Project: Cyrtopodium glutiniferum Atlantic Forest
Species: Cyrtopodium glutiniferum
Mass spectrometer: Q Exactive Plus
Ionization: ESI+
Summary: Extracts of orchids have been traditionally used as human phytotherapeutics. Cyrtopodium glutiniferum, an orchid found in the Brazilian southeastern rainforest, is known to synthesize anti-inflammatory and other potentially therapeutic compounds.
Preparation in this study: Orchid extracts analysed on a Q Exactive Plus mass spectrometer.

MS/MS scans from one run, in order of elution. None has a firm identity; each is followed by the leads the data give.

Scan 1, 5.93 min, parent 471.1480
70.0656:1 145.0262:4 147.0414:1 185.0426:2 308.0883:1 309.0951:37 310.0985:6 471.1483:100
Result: Likely formula C19H28O12 ([M+Na]+, ion C19H28NaO12+).

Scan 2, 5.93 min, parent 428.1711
69.0344:2 85.0291:8[C4H5O2+] 97.0291:2 107.0497:100[C7H7O+] 108.0530:8 130.0656:4 145.0498:2 154.0654:2 158.0604:9[C10H8NO+] 159.0682:56[C10H9NO+•] 160.0732:8 266.1181:20[C17H16NO2+ (loss of C6H10O5)] 267.1215:5 428.1715:76[C23H26NO7+ (precursor)]
Result: Likely formula C23H25NO7 ([M+H]+, ion C23H26NO7+).

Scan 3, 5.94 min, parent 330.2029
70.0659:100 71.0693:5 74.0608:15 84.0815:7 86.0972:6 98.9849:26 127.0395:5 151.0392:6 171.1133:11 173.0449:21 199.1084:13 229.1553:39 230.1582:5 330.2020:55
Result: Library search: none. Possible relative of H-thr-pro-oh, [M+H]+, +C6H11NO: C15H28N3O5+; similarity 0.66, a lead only. Candidate ion formulas, none certain: C15H28N3O5+ (score 0.90, explains 82%). The first would be C15H27N3O5 as [M+H]+. Assuming C15H28N3O5+: fragment formulas: 229.1553 C11H21N2O3+, 199.1084 C9H15N2O3+, 173.0449 C7H9O5+, 171.1133 C8H15N2O2+, 151.0392 C8H7O3+, 127.0395 C6H7O3+, 86.0972 C5H12N+, 84.0815 C5H10N+, 74.0608 C3H8NO+, 70.0659 C4H8N+.

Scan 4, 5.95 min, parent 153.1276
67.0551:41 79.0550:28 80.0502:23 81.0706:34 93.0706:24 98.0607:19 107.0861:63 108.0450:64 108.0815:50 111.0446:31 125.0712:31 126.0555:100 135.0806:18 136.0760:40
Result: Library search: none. No formula scored well. Precursor loses C2H6O to 107.0861. By mass alone: 108.0815 C7H10N+, 107.0861 C8H11+, 93.0706 C7H9+, 81.0706 C6H9+, 80.0502 C5H6N+, 79.0550 C6H7+, 67.0551 C5H7+.

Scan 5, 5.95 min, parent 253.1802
81.0706:77[C6H9+ (loss of C9H16O3)] 85.0292:48[C4H5O2+ (loss of C11H20O)] 91.0549:70[C7H7+ (loss of C8H18O3)] 97.0291:62[C5H5O2+ (loss of C10H20O)] 98.9848:49 109.0654:61[C7H9O+ (loss of C8H16O2)] 110.0606:53 121.0654:58[C8H9O+ (loss of C7H16O2)] 136.0761:100 146.0605:88 176.0708:68 208.0975:67 218.0820:68 236.0918:79
Result: Likely formula C15H24O3 ([M+H]+, ion C15H25O3+).

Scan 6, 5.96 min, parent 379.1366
70.0658:21[C4H8N+] 72.0815:14[C4H10N+] 85.0290:15[C4H5O2+] 107.0497:14[C7H7O+] 121.0650:18[C8H9O+] 141.0551:13[C7H9O3+] 183.1019:16[C10H15O3+ (loss of C5H4N6O3)] 201.1127:16 216.0886:100 217.1339:18[C13H17N2O+ (loss of C2H2N4O5)] 240.0884:31 246.0994:17 286.0945:36[C13H12N5O3+ (loss of C2H7NO3)] 379.1385:85[C15H19N6O6+ (precursor)]
Result: Likely formula C15H18N6O6 ([M+H]+, ion C15H19N6O6+). This scan alone may not settle the call.
Chance of each structure for C15H18N6O6 [M+H]+: COC(=O)NC(C(=O)O)C(O)Cc1c(C)nc2n(C)c3nc[nH]c3c(=O)n12 (in silico): 18%; other: 82%

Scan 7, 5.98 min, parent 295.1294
84.0451:29[C4H6NO+] 86.0971:8[C5H12N+] 120.0813:95[C8H10N+ (loss of C6H9NO5)] 121.0847:10 130.0505:6[C5H8NO3+ (loss of C9H11NO2)] 136.0761:32[C8H10NO+ (loss of C6H9NO4)] 150.0778:100[C5H12NO4+ (loss of C9H7NO)] 151.0824:10 166.0867:49[C9H12NO2+ (loss of C5H7NO3)] 167.0903:7 186.0919:7[C12H12NO+ (loss of C2H7NO4)] 232.0972:6[C13H14NO3+ (loss of CH5NO2)] 278.1026:5 295.1276:16[C14H19N2O5+ (precursor)]
Result: Tentatively Glutamylphenylalanine, NC(CCC(=O)NC(Cc1ccccc1)C(=O)O)C(=O)O (C14H18N2O5, [M+H]+). Likely class: Carboxylic acids and derivatives.
Chance of each structure for C14H18N2O5 [M+H]+: Glutamylphenylalanine, NC(CCC(=O)NC(Cc1ccccc1)C(=O)O)C(=O)O: 51%; other: 49%

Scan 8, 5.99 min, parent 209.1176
71.0500:30[C4H7O+ (loss of C8H10O2)] 81.0342:27[C5H5O+ (loss of C7H12O2)] 93.0706:29[C7H9+ (loss of C5H8O3)] 108.0814:49 109.0653:42[C7H9O+ (loss of C5H8O2)] 121.0653:46[C8H9O+ (loss of C4H8O2)] 136.0761:60 139.0757:37[C8H11O2+ (loss of C4H6O)] 149.0597:41[C9H9O2+ (loss of C3H8O)] 164.0708:52 167.0707:33[C9H11O3+ (loss of C3H6)] 177.0550:100 192.0660:94 192.1014:47
Result: The ion is C12H17O3+.

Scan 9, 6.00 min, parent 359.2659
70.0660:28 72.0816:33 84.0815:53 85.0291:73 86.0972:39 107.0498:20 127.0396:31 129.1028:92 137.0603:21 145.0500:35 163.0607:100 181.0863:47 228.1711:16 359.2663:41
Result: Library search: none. No formula scored well. By mass alone: 129.1028 C6H13N2O+, 127.0396 C6H7O3+, 107.0498 C7H7O+, 86.0972 C5H12N+, 85.0291 C4H5O2+, 84.0815 C5H10N+, 72.0816 C4H10N+, 70.0660 C4H8N+. Often a marker: 86.0972 (leucine or isoleucine immonium), 84.0815 (lysine or pipecolate immonium), 70.0660 (proline immonium); isomers are possible.

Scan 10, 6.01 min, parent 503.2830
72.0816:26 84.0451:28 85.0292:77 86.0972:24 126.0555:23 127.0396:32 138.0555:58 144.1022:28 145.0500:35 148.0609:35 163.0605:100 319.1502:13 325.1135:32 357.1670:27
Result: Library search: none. No formula scored well. By mass alone: 138.0555 C7H8NO2+, 127.0396 C6H7O3+, 126.0555 C6H8NO2+, 86.0972 C5H12N+, 85.0292 C4H5O2+, 84.0451 C4H6NO+, 72.0816 C4H10N+. Often a marker: 86.0972 (leucine or isoleucine immonium), 84.0451 (glutamate or glutamine fragment); isomers are possible.

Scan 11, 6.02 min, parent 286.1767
70.0660:100[C4H8N+] 86.0971:13[C5H12N+] 87.0448:11[C4H7O2+ (loss of C9H17N3O2)] 95.0860:13[C7H11+ (loss of C6H13N3O4)] 107.0498:15[C7H7O+ (loss of C6H17N3O3)] 109.0656:14[C7H9O+ (loss of C6H15N3O3)] 116.0711:12[C5H10NO2+ (loss of C8H14N2O2)] 127.0871:53[C6H11N2O+ (loss of C7H13NO3)] 155.0817:42[C7H11N2O2+ (loss of C6H13NO2)] 229.1550:14[C11H21N2O3+ (loss of C2H3NO)] 233.1171:14 251.1298:14 269.1392:13 286.1788:16[C13H24N3O4+ (precursor)]
Result: Likely formula C13H23N3O4 ([M+H]+, ion C13H24N3O4+). This scan alone may not settle the call.
Chance of each structure for C13H23N3O4 [M+H]+: Gly-Pro-Ile, CCC(C)C(NC(=O)C1CCCN1C(=O)CN)C(=O)O: 14%; Gly-Pro-Leu, CC(C)CC(NC(=O)C1CCCN1C(=O)CN)C(=O)O: 13%; Pro-Gly-Ile, CCC(C)C(NC(=O)CNC(=O)C1CCCN1)C(=O)O: 7%; other: 66%

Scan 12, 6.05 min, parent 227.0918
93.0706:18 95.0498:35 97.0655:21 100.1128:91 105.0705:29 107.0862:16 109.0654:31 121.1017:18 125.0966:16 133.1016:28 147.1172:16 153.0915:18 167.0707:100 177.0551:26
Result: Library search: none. No formula scored well. Precursor loses C2H4O2 to 167.0707, C2H2O3 to 153.0915, C5H8O4 to 95.0498. By mass alone: 125.0966 C8H13O+, 121.1017 C9H13+, 109.0654 C7H9O+, 107.0862 C8H11+, 105.0705 C8H9+, 97.0655 C6H9O+, 95.0498 C6H7O+, 93.0706 C7H9+.

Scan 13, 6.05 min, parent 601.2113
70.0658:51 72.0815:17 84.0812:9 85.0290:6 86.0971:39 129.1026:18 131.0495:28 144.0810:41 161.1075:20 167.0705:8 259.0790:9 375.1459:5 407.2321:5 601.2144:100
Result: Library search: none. No formula scored well. By mass alone: 131.0495 C9H7O+, 129.1026 C6H13N2O+, 86.0971 C5H12N+, 85.0290 C4H5O2+, 84.0812 C5H10N+, 72.0815 C4H10N+, 70.0658 C4H8N+. Often a marker: 86.0971 (leucine or isoleucine immonium), 84.0812 (lysine or pipecolate immonium), 70.0658 (proline immonium); isomers are possible.

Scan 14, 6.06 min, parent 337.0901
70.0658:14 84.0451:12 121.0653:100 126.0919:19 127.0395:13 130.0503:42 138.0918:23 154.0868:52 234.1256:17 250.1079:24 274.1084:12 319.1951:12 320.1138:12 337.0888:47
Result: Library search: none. No formula scored well. By mass alone: 154.0868 C8H12NO2+, 130.0503 C5H8NO3+, 127.0395 C6H7O3+, 126.0919 C7H12NO+, 121.0653 C8H9O+, 84.0451 C4H6NO+, 70.0658 C4H8N+.

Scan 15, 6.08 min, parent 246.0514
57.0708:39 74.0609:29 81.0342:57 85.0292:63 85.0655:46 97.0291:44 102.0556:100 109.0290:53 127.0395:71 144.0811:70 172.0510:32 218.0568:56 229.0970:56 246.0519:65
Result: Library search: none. No formula scored well. Precursor loses CO to 218.0568, C2H2O3 to 172.0510. By mass alone: 172.0510 C9H6N3O+, 127.0395 C6H7O3+, 109.0290 C6H5O2+, 102.0556 C4H8NO2+, 97.0291 C5H5O2+, 85.0655 C5H9O+, 85.0292 C4H5O2+, 81.0342 C5H5O+.

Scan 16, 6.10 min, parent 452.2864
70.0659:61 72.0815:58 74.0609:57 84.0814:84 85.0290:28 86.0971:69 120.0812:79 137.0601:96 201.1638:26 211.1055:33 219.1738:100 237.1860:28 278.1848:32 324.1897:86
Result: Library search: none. No formula scored well. By mass alone: 120.0812 C8H10N+, 86.0971 C5H12N+, 85.0290 C4H5O2+, 84.0814 C5H10N+, 74.0609 C3H8NO+, 72.0815 C4H10N+, 70.0659 C4H8N+. Often a marker: 120.0812 (phenylalanine immonium), 86.0971 (leucine or isoleucine immonium), 84.0814 (lysine or pipecolate immonium); isomers are possible.

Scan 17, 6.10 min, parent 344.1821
70.0660:24[C4H8N+] 95.0610:6[C5H7N2+] 110.0719:100[C5H8N3+] 111.0560:5[C5H7N2O+] 111.0753:7 117.0705:29[C9H9+] 136.0509:38[C6H6N3O+] 137.0612:10[C8H9O2+] 161.0600:7[C10H9O2+ (loss of C5H17N3O4)] 280.1088:37 281.1122:11 298.1194:67 299.1223:20 326.1140:7
Result: Best ion formula, uncertain: C15H26N3O6+. This spectrum alone may not be enough to confirm it.

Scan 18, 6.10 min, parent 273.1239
60.0817:30[C3H10N+] 69.0705:12[C5H9+] 72.0816:17[C4H10N+] 81.0705:13[C6H9+ (loss of C9H8N2O3)] 95.0610:14[C5H7N2+ (loss of C10H10O3)] 95.0860:13[C7H11+ (loss of C8H6N2O3)] 107.0497:20[C7H7O+ (loss of C8H10N2O2)] 125.0476:18[C6H7NO2+•] 149.0715:28[C8H9N2O+ (loss of C7H8O2)] 150.0381:16 151.0393:29[C8H7O3+ (loss of C7H10N2)] 179.0703:14[C10H11O3+ (loss of C5H6N2)] 256.1070:14 273.1238:100[C15H17N2O3+ (precursor)]
Result: Likely formula C15H16N2O3 ([M+H]+, ion C15H17N2O3+).

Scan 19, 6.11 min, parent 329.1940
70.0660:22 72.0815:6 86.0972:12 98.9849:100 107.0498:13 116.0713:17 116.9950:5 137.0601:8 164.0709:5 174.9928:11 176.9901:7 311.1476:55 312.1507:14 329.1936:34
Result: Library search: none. No formula scored well. By mass alone: 116.0713 C5H10NO2+, 107.0498 C7H7O+, 86.0972 C5H12N+, 72.0815 C4H10N+, 70.0660 C4H8N+. Often a marker: 70.0660 (proline immonium); isomers are possible.

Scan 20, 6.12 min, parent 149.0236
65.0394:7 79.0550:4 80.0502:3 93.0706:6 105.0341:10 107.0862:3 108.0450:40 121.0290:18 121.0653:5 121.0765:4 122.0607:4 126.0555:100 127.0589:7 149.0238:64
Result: Best ion formula, uncertain: C8H5O3+. This spectrum alone may not be enough to confirm it. Much of the strong signal is not assigned to this ion.

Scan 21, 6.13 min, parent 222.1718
58.0660:7[C3H8N+ (loss of C8H12N4)] 91.0550:6[C7H7+ (loss of C4H13N5)] 108.0449:10 119.0498:8 135.0447:5 149.0238:10 163.1234:100[C10H15N2+ (loss of CH5N3)] 164.1272:12 176.0712:7 191.1550:14 205.0991:18 206.0453:11 206.1182:6 222.1719:45[C11H20N5+ (precursor)]
Result: Best ion formula, uncertain: C11H20N5+. This spectrum alone may not be enough to confirm it.

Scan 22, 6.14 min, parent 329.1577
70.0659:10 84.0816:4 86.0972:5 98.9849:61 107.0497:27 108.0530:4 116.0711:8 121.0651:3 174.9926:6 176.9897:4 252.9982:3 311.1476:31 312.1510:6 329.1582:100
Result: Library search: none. No formula scored well. Precursor loses H2O to 311.1476. By mass alone: 116.0711 C5H10NO2+, 107.0497 C7H7O+, 86.0972 C5H12N+, 84.0816 C5H10N+, 70.0659 C4H8N+. Often a marker: 70.0659 (proline immonium); isomers are possible.

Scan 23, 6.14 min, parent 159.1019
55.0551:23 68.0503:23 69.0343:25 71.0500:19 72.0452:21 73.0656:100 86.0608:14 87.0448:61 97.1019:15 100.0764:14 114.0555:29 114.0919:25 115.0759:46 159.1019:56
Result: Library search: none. No formula scored well. By mass alone: 115.0759 C6H11O2+, 114.0919 C6H12NO+, 114.0555 C5H8NO2+, 100.0764 C5H10NO+, 97.1019 C7H13+, 87.0448 C4H7O2+, 86.0608 C4H8NO+, 73.0656 C4H9O+, 71.0500 C4H7O+, 69.0343 C4H5O+.

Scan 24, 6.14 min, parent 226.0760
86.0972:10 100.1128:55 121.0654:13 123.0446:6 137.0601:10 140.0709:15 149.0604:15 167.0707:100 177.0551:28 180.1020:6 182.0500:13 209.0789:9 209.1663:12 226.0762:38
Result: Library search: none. No formula scored well. By mass alone: 121.0654 C8H9O+, 100.1128 C6H14N+, 86.0972 C5H12N+.

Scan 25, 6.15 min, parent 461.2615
70.0659:17[C4H8N+] 72.0817:44[C4H10N+] 84.0816:28[C5H10N+] 86.0972:100[C5H12N+] 107.0497:12[C7H7O+] 123.0446:65[C7H7O2+] 129.1029:39[C6H13N2O+] 173.1293:28[C8H17N2O2+] 187.1084:12[C8H15N2O3+] 201.1238:13[C9H17N2O3+] 247.1292:12 261.1459:21[C11H21N2O5+] 265.0715:41 461.2598:15[C20H37N4O8+ (precursor)]
Result: Best ion formula, uncertain: C20H37N4O8+.

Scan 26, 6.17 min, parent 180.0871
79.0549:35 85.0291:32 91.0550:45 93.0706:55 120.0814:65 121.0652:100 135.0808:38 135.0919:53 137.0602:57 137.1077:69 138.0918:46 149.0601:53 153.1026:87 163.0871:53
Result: Best ion formula, uncertain: C6H14NO5+. This ion alone may not settle the call. Much of the strong signal is not assigned to this ion.

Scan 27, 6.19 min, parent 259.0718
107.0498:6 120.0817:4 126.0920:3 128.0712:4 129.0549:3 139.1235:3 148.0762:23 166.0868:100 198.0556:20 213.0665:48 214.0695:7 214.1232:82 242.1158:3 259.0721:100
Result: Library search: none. No formula scored well. Precursor loses CH2O2 to 213.0665. By mass alone: 148.0762 C9H10NO+, 107.0498 C7H7O+.

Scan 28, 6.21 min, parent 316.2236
70.0661:16[C4H8N+] 72.0815:8[C4H10N+] 86.0972:100[C5H12N+] 107.0495:14[C7H7O+] 107.0609:10[C6H7N2+] 116.0709:25[C5H10NO2+] 136.0761:10[C8H10NO+ (loss of C7H20N2O3)] 199.1808:21[C11H23N2O+ (loss of C4H7NO3)] 203.1393:9[C9H19N2O3+ (loss of C6H11NO)] 209.0709:9 211.0872:10 227.1762:18[C12H23N2O2+ (loss of C3H7NO2)] 239.0816:8 299.1035:40
Result: Best ion formula, uncertain: C15H30N3O4+.
Chance of each structure for C15H29N3O4 [M+H]+: Leu-Leu-Ala, CC(C)CC(N)C(=O)NC(CC(C)C)C(=O)NC(C)C(=O)O: 20%; Ile-Ile-Ala, CCC(C)C(N)C(=O)NC(C(=O)NC(C)C(=O)O)C(C)CC: 9%; Ile-Ala-Ile, CCC(C)C(N)C(=O)NC(C)C(=O)NC(C(=O)O)C(C)CC: 8%; Ile-Leu-Ala, CCC(C)C(N)C(=O)NC(CC(C)C)C(=O)NC(C)C(=O)O: 7%; Leu-Ile-Ala, CCC(C)C(NC(=O)C(N)CC(C)C)C(=O)NC(C)C(=O)O: 4%; other: 52%

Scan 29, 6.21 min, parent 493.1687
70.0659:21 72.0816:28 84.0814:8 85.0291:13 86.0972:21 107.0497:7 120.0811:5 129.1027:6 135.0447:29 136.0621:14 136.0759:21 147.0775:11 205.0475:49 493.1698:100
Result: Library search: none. Candidate ion formulas, none certain: C20H25N6O9+ (score 0.14, explains 93%). By mass alone: 147.0775 C5H11N2O3+, 136.0621 C5H6N5+, 129.1027 C6H13N2O+, 120.0811 C8H10N+, 107.0497 C7H7O+, 86.0972 C5H12N+, 85.0291 C4H5O2+, 84.0814 C5H10N+, 72.0816 C4H10N+, 70.0659 C4H8N+. Often a marker: 136.0621 (protonated adenine), 86.0972 (leucine or isoleucine immonium), 84.0814 (lysine or pipecolate immonium); isomers are possible.
